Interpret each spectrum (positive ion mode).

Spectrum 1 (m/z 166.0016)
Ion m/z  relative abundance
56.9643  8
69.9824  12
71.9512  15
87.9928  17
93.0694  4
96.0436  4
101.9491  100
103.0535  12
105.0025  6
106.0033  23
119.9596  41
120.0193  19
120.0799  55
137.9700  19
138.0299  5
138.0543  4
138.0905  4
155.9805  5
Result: Likely inorganic or metal-containing ion. This scan alone may not settle the call. Confidence 0.77. It comes off at 601 s.

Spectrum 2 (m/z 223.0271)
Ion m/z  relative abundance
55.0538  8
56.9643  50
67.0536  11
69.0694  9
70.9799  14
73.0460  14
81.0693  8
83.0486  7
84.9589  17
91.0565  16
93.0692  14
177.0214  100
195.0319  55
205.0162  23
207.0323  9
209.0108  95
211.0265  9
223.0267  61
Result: Likely calcium adduct ion: CaC9H11O4+. Confidence 0.52. It comes off at 602 s.

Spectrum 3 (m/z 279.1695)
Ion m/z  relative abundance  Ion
56.9644  1
84.9590  30
86.0957  100  C5H12N+
87.0990  46
87.9814  1
102.9694  4
108.9386  1
120.0799  10  C8H10N+
121.0832  10
149.0226  3
150.0257  4
159.1488  1
166.0851  4  C9H12NO2+
167.0891  5
251.9501  4
266.9972  4
Result: Tentatively H-Leu-Phe-OH, CC(C)CC(N)C(=O)NC(Cc1ccccc1)C(=O)O or a related isomer (C15H22N2O3, [M+H]+). Likely class: Carboxylic acids and derivatives. Confidence 0.66. It comes off at 603 s.
Chance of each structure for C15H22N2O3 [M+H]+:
H-Leu-Phe-OH, CC(C)CC(N)C(=O)NC(Cc1ccccc1)C(=O)O: 0.37
H-Ile-Phe, CCC(C)C(N)C(=O)NC(Cc1ccccc1)C(=O)O: 0.05
none of these: 0.58

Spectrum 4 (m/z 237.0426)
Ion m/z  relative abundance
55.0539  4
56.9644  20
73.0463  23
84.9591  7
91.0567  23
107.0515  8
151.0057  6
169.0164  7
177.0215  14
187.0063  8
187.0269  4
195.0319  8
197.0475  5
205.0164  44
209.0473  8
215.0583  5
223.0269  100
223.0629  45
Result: Mass differences fit CH4O to 205.0164, C2H4O2 to 177.0215. It comes off at 601 s.

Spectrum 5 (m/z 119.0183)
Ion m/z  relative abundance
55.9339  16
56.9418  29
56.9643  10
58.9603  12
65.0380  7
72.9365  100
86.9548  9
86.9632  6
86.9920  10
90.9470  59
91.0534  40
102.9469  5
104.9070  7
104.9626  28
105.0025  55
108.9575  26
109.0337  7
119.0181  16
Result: Likely magnesium adduct ion: MgC2H7O4+. Confidence 0.87. It comes off at 604 s.

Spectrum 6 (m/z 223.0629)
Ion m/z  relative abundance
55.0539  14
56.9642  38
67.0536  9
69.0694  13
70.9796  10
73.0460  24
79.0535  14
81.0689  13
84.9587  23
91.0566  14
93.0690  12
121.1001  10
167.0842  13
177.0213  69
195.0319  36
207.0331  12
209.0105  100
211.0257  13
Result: Mass differences fit C2H4 to 195.0319, C2H6O to 177.0213. Low-mass fragments fit 93.0690 C7H9+, 81.0689 C6H9+, 79.0535 C6H7+, 69.0694 C5H9+, 67.0536 C5H7+, 55.0539 C4H7+. It comes off at 604 s.

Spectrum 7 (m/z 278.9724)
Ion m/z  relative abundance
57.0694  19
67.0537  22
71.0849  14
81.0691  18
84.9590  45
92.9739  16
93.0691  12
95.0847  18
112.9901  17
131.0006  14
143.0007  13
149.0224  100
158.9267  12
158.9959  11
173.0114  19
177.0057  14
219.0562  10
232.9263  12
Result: Likely calcium adduct ion: CaC11H8O4Cl+. Confidence 0.54. It comes off at 599 s.

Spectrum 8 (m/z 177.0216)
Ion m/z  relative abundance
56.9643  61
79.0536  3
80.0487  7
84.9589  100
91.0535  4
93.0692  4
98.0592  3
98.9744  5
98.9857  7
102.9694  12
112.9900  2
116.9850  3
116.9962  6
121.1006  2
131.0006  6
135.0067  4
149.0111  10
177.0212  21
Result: Likely calcium adduct ion: CaC8H9O2+. Confidence 0.73. It comes off at 604 s.

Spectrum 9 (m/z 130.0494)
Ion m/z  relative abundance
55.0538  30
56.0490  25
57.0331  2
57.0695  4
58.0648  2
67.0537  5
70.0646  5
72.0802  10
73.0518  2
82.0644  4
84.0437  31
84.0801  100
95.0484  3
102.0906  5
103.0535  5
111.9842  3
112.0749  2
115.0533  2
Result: C5H8NO3+; most likely C5H7NO3 as [M+H]+. No structure assigned. It comes off at 600 s.

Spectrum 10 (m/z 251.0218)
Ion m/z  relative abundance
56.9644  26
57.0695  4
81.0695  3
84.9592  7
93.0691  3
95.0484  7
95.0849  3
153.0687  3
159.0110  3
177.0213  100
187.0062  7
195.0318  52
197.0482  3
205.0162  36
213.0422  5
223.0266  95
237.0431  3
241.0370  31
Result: Likely calcium adduct ion: CaC10H11O5+. Confidence 0.95. It comes off at 601 s.

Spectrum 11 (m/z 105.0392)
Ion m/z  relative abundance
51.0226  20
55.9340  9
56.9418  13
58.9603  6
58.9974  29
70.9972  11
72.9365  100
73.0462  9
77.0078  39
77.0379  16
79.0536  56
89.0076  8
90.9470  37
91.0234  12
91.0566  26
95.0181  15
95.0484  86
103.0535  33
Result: Mass differences fit C2H4 to 77.0078, C2H6O to 58.9974. It comes off at 600 s.

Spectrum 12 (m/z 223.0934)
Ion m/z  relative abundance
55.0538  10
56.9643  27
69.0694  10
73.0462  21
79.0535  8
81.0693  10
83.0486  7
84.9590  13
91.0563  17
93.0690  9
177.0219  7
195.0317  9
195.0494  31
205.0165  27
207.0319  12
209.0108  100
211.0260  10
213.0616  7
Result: Tentative composition C10H16NaO4+. Some main peaks are unassigned, so the spectrum may be mixed. It comes off at 600 s.

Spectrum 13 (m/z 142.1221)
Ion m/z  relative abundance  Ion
55.0175  12  C3H3O+ (loss of C5H13N)
55.0538  83  C4H7+ (loss of C4H9NO)
56.0491  18  C3H6N+ (loss of C5H10O)
57.0694  16  C4H9+ (loss of C4H7NO)
58.0648  11  C3H8N+ (loss of C5H8O)
68.0490  26  C4H6N+ (loss of C4H10O)
69.0692  17  C5H9+ (loss of C3H7NO)
70.0646  38  C4H8N+ (loss of C4H8O)
82.0646  13  C5H8N+ (loss of C3H8O)
83.0849  28  C6H11+ (loss of C2H5NO)
84.0801  75  C5H10N+ (loss of C3H6O)
86.0593  20  C4H8NO+ (loss of C4H8)
96.0437  15
96.0801  48  C6H10N+ (loss of C2H6O)
97.1002  15  C7H13+ (loss of CH3NO)
114.0905  100  C6H12NO+ (loss of C2H4)
115.0533  13
142.1217  29  C8H16NO+ precursor
Result: C8H16NO+; most likely C8H15NO as [M+H]+. No structure assigned. Confidence 0.73. It comes off at 604 s.
Chance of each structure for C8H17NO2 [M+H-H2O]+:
Pregabalin, CC(C)CC(CN)CC(=O)O: 0.11
none of these: 0.89

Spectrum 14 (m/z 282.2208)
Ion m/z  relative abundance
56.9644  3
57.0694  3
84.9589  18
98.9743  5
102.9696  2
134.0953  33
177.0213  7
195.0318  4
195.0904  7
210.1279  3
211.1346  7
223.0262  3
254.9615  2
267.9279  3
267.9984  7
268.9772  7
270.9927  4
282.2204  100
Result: Composition C20H28N+; not identified further. It comes off at 603 s.

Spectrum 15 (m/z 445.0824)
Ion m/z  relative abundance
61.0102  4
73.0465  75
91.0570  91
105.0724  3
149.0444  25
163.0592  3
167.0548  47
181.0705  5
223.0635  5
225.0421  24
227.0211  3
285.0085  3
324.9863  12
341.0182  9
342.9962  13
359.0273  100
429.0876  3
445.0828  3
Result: Likely siloxane background ion. Confidence 0.95. It comes off at 600 s.

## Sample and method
Organism: Homo sapiens
MS platform: Orbitrap Fusion Lumos
Material: plasma (NIST RM 8231 suite)
Method: C18 HSS T3, positive mode
Group: suite 1 material A
Extract: cold ethanol protein precipitation
Title: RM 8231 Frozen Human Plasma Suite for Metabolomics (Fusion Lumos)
